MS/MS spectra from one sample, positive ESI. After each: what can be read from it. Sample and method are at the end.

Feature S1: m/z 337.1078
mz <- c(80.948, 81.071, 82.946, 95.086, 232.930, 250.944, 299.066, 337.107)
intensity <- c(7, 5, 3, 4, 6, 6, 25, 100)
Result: Best ion formula, uncertain: C18H18NaO5+. A better scan would help confirm this. Retention 332 s.

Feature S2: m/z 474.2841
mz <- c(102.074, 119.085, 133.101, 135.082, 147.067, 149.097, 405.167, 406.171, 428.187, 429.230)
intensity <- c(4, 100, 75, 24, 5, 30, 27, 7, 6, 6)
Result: Best ion formula, uncertain: C27H40NO6+. Confidence 0.81. Retention 335 s.
Assigned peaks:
- 119.085 C9H11+
- 133.101 C10H13+
- 135.082 C9H11O+
- 149.097 C10H13O+
- 429.230 C25H33O6+ (loss of C2H7N)

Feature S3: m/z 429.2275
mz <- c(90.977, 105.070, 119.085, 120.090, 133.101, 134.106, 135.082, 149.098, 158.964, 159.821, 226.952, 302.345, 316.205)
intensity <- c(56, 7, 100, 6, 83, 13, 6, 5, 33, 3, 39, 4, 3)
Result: Best ion formula, uncertain: C25H33O6+. Confidence 0.73. Retention 336 s.
Assigned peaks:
- 105.070 C8H9+
- 119.085 C9H11+
- 133.101 C10H13+
- 135.082 C9H11O+

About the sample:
Acquired on: Q Exactive
Sample metadata: run type: blank
Project: hair follicles propimycin detection
